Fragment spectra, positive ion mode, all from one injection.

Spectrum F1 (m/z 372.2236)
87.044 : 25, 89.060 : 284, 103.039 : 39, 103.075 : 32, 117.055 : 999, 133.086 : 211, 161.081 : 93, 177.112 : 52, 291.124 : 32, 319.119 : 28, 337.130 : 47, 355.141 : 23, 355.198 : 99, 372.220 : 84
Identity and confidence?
Small ions: 161.081 C7H13O4+, 133.086 C6H13O3+, 117.055 C5H9O3+, 89.060 C4H9O2+. Possible markers: 133.086 (polyethylene glycol unit), 89.060 (polyethylene glycol unit). Formula: undetermined. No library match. Eluted at 4.1 min.

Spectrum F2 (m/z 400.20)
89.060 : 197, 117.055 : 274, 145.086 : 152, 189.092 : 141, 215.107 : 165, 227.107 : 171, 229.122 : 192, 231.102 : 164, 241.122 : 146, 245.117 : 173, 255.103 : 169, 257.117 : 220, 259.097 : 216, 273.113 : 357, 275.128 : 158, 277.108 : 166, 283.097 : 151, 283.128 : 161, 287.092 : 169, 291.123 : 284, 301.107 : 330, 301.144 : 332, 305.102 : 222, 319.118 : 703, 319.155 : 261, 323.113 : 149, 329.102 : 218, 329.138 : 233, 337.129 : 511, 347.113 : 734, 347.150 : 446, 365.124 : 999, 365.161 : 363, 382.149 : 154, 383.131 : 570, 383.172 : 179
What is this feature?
Small ions: 145.086 C7H13O3+, 117.055 C5H9O3+, 89.060 C4H9O2+. Possible markers: 89.060 (polyethylene glycol unit). Formula: undetermined. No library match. Eluted at 4.1 min.

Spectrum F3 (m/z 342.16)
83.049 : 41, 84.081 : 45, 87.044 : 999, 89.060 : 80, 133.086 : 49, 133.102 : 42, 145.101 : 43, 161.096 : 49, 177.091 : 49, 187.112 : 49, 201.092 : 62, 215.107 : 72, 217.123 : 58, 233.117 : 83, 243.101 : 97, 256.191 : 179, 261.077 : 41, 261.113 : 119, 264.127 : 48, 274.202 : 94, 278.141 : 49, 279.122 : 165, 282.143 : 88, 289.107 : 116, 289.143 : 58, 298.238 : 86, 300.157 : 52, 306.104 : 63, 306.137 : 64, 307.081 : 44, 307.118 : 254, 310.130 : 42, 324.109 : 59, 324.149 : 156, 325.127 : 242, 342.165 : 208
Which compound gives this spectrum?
Small ions: 89.060 C4H9O2+, 87.044 C4H7O2+. Formula: undetermined. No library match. Eluted at 4.0 min.

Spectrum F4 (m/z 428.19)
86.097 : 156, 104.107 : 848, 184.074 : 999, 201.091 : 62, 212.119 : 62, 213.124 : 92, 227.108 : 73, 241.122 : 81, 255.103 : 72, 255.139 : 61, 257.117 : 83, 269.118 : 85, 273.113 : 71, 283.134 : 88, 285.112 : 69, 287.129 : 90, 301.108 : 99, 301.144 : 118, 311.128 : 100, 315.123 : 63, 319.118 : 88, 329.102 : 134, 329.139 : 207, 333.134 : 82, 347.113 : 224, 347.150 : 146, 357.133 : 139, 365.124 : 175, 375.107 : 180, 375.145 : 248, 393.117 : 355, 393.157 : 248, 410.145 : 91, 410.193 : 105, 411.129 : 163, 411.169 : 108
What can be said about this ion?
Small ions: 104.107 C5H14NO+, 86.097 C5H12N+. Possible markers: 104.107 (choline). Formula: undetermined. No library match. Eluted at 4.1 min.

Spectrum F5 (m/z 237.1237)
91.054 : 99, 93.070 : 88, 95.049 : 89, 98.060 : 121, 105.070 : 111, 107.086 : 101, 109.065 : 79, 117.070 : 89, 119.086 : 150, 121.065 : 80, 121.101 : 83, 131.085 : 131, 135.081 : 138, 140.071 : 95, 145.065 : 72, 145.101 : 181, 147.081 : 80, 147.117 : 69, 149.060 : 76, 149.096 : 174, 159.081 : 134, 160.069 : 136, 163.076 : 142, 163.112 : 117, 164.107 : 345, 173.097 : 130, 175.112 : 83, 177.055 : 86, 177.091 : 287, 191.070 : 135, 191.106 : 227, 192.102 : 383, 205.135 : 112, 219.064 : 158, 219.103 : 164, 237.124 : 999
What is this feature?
Small ions: 164.107 C10H14NO+, 163.112 C11H15O+, 149.096 C10H13O+, 147.117 C11H15+, 145.101 C11H13+, 140.071 C7H10NO2+, 135.081 C9H11O+, 131.085 C10H11+, 121.101 C9H13+, 121.065 C8H9O+, 119.086 C9H11+, 117.070 C9H9+, 109.065 C7H9O+, 107.086 C8H11+, 105.070 C8H9+, 98.060 C5H8NO+, 95.049 C6H7O+, 93.070 C7H9+, 91.054 C7H7+. Possible markers: 91.054 (benzyl or tropylium). Formula: undetermined. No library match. Eluted at 4.0 min.

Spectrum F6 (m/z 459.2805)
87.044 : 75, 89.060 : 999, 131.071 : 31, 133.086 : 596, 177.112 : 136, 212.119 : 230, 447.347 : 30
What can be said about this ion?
Small ions: 133.086 C6H13O3+, 89.060 C4H9O2+, 87.044 C4H7O2+. Possible markers: 133.086 (polyethylene glycol unit), 89.060 (polyethylene glycol unit). Formula: undetermined. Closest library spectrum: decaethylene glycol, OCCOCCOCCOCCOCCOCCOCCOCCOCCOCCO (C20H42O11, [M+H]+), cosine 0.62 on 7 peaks; too weak to name it. Eluted at 4.1 min.

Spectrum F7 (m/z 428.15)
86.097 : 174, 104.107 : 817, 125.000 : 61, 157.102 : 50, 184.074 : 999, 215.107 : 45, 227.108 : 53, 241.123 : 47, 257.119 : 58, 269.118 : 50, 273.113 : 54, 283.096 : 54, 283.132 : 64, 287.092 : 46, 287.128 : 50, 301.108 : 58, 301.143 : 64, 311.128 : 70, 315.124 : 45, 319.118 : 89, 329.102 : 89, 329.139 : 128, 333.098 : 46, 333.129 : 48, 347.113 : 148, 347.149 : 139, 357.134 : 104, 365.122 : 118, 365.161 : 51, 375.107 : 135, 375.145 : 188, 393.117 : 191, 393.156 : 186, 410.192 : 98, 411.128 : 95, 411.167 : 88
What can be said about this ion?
Small ions: 104.107 C5H14NO+, 86.097 C5H12N+. Possible markers: 104.107 (choline). Formula: undetermined. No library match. Eluted at 4.0 min.

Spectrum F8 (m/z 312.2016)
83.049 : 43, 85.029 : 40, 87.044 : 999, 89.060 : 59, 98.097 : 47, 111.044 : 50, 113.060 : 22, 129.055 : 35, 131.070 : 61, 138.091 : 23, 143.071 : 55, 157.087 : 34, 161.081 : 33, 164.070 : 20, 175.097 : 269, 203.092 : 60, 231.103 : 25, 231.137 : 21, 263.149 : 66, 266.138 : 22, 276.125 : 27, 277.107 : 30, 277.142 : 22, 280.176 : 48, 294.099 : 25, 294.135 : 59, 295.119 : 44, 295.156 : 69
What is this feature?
Small ions: 89.060 C4H9O2+, 87.044 C4H7O2+. Formula: undetermined. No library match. Eluted at 4.0 min.

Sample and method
Source given for the study: environmental samples
Instrument: Q Exactive
Setting: coral reef, Moorea
Material: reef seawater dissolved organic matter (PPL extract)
Extract: solid-phase extraction (PPL)
Study: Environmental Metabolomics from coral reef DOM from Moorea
